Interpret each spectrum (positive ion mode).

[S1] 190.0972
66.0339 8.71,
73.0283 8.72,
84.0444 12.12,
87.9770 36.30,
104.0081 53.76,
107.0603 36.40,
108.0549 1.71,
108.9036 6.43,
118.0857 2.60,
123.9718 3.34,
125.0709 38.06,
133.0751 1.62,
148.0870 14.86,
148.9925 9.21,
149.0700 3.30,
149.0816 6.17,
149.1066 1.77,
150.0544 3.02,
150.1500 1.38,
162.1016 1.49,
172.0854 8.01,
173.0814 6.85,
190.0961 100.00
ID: Ion formula probably C10H12N3O+. Retention 7.1 min.

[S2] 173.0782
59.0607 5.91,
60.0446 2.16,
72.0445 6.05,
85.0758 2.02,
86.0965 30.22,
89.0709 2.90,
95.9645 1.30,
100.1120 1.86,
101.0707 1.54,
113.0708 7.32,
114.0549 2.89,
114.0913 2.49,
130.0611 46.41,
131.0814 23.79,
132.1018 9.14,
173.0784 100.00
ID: Fragments with one fitting formula: 131.0814 C5H11N2O2+, 114.0549 C5H8NO2+, 113.0708 C5H9N2O+. Retention 7.2 min.

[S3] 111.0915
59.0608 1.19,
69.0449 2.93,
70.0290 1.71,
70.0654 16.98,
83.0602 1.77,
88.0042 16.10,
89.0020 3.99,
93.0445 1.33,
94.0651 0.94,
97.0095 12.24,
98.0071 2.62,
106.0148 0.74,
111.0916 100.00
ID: The ion is C6H11N2+. Retention 7.2 min.

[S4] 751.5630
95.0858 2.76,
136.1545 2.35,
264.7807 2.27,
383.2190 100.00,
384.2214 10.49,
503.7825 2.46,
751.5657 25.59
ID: Candidate ion formulas, none certain: C44H80O7P+ (score 0.34, explains 72%). Retention 7.2 min.

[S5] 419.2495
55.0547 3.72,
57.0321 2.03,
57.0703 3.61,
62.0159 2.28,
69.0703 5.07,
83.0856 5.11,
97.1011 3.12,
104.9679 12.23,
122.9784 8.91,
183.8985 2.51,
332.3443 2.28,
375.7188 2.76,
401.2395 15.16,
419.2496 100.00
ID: Mass differences fit H2O to 401.2395. Fragments with one fitting formula: 97.1011 C7H13+, 83.0856 C6H11+, 69.0703 C5H9+, 57.0703 C4H9+, 55.0547 C4H7+. Retention 7.2 min.

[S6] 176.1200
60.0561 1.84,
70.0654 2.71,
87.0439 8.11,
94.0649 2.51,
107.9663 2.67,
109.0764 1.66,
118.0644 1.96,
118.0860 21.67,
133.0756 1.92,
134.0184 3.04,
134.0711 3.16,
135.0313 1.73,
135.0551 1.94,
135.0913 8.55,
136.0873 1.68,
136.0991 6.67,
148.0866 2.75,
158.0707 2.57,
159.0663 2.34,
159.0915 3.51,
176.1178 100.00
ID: Ion formula probably C10H14N3+. Retention 7.2 min.

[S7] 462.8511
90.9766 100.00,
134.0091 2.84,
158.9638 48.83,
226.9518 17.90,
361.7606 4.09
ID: Probably not a sample metabolite as such: salt cluster ion, C4H8O10Cl2Na6K+. (p = 0.87). Retention 7.3 min.

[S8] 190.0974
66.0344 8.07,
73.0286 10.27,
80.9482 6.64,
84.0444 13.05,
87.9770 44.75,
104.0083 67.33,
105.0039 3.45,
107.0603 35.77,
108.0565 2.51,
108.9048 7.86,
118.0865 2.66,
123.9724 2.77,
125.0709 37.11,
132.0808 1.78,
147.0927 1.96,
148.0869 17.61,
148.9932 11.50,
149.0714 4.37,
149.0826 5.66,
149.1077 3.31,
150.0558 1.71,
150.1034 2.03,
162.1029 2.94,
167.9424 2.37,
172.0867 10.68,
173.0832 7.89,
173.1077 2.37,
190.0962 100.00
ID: Ion formula probably C10H12N3O+. Retention 7.3 min.

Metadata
Source given for the study: environmental samples
Instrument: Q Exactive
Study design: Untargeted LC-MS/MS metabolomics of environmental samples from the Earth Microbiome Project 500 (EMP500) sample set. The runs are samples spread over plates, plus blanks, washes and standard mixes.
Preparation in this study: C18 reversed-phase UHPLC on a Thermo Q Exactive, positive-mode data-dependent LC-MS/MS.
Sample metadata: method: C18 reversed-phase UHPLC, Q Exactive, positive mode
Project: EMP 500 Metabolomics
